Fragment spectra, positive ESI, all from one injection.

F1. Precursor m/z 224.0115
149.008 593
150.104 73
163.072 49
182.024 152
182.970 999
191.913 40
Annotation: Likely inorganic or metal-containing ion. A better scan would help confirm this. It comes off at 1070 s.

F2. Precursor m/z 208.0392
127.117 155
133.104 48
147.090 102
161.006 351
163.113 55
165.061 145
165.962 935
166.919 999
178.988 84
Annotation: Likely inorganic or metal-containing ion. A better scan would help confirm this. It comes off at 1067 s.

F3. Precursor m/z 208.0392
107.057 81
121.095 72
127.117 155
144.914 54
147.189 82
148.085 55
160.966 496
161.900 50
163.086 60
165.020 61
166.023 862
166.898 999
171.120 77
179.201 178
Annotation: Likely inorganic or metal-containing ion. A better scan would help confirm this. It comes off at 1076 s.

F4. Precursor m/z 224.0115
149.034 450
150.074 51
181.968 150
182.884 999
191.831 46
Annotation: Likely inorganic or metal-containing ion. A better scan would help confirm this. It comes off at 1072 s.

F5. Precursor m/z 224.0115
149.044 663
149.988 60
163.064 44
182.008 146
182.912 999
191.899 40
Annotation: Likely inorganic or metal-containing ion. A better scan would help confirm this. It comes off at 1068 s.

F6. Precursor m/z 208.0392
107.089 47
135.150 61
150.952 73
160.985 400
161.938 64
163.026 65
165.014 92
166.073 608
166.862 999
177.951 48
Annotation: Likely inorganic or metal-containing ion. A better scan would help confirm this. It comes off at 1078 s.

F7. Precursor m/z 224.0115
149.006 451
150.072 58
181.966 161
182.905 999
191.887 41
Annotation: Likely inorganic or metal-containing ion. A better scan would help confirm this. It comes off at 1073 s.

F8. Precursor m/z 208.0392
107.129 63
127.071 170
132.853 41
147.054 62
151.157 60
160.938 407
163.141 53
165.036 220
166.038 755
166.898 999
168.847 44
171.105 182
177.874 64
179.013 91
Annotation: Likely inorganic or metal-containing ion. A better scan would help confirm this. It comes off at 1071 s.

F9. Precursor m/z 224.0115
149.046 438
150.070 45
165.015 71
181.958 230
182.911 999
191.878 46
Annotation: Likely inorganic or metal-containing ion. A better scan would help confirm this. It comes off at 1081 s.

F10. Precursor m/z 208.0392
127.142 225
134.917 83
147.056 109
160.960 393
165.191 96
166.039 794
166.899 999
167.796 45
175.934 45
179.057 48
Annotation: Likely inorganic or metal-containing ion. A better scan would help confirm this. It comes off at 1082 s.

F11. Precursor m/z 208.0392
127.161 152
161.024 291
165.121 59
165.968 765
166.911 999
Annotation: Likely inorganic or metal-containing ion. A better scan would help confirm this. It comes off at 1065 s.

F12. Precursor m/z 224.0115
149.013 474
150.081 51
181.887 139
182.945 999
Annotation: Likely inorganic or metal-containing ion. A better scan would help confirm this. It comes off at 1074 s.

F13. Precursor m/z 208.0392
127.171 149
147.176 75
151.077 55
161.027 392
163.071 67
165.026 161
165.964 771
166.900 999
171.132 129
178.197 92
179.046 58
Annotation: Likely inorganic or metal-containing ion. A better scan would help confirm this. It comes off at 1070 s.

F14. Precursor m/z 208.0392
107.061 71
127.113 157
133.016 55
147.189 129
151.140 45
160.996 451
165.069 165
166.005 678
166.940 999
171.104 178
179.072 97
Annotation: Likely inorganic or metal-containing ion. A better scan would help confirm this. It comes off at 1073 s.

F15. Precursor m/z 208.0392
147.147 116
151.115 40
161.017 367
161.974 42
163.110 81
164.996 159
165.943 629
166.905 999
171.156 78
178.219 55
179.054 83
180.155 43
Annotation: Likely inorganic or metal-containing ion. A better scan would help confirm this. It comes off at 1069 s.

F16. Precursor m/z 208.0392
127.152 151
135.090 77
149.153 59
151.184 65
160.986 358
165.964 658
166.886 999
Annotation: Likely inorganic or metal-containing ion. A better scan would help confirm this. It comes off at 1081 s.

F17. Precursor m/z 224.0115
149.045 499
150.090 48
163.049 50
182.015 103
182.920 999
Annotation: Likely inorganic or metal-containing ion. A better scan would help confirm this. It comes off at 1068 s.

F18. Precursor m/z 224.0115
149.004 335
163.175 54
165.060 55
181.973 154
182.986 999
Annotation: Likely inorganic or metal-containing ion. A better scan would help confirm this. It comes off at 1080 s.

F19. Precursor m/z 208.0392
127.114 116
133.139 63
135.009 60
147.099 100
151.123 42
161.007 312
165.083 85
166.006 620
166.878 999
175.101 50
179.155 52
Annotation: Likely inorganic or metal-containing ion. A better scan would help confirm this. It comes off at 1080 s.

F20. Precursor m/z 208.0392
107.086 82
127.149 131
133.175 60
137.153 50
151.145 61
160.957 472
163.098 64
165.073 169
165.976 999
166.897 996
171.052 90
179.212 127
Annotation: Likely inorganic or metal-containing ion. A better scan would help confirm this. It comes off at 1072 s.

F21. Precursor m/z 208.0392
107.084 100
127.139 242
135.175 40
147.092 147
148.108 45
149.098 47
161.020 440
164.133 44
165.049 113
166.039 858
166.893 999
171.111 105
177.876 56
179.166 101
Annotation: Likely inorganic or metal-containing ion. A better scan would help confirm this. It comes off at 1074 s.

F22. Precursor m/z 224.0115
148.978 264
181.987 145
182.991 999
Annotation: Likely inorganic or metal-containing ion. A better scan would help confirm this. It comes off at 1082 s.

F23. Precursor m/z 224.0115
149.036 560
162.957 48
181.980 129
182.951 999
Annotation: Likely inorganic or metal-containing ion. A better scan would help confirm this. It comes off at 1071 s.

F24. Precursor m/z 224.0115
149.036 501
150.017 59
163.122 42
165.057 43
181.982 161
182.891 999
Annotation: Likely inorganic or metal-containing ion. A better scan would help confirm this. It comes off at 1078 s.

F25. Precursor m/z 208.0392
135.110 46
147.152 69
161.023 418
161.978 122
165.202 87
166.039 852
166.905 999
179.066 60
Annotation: Likely inorganic or metal-containing ion. A better scan would help confirm this. It comes off at 1079 s.

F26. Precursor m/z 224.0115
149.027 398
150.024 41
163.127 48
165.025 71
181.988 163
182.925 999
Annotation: Likely inorganic or metal-containing ion. A better scan would help confirm this. It comes off at 1079 s.

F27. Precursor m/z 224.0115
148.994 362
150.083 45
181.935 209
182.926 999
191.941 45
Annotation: Likely inorganic or metal-containing ion. A better scan would help confirm this. It comes off at 1075 s.

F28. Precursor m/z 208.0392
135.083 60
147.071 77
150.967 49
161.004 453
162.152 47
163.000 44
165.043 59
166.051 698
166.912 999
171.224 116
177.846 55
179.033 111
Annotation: Likely inorganic or metal-containing ion. A better scan would help confirm this. It comes off at 1076 s.

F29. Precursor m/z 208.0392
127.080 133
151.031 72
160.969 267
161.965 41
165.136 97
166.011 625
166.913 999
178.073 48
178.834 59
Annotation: Likely inorganic or metal-containing ion. A better scan would help confirm this. It comes off at 1066 s.

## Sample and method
Sample origin: Thalassiosira pseudonana
MS platform: Thermo Scientific LTQ FT Ultra
Study design: The study characterizes dissolved organic matter produced by the diatom Thalassiosira pseudonana using untargeted metabolomics. It profiles both intracellular (endo) and extracellular (exo) metabolites.
This injection: extract: 90:10 water:acetonitrile; method: reverse phase LC, LTQ FT Ultra, ESI positive
Data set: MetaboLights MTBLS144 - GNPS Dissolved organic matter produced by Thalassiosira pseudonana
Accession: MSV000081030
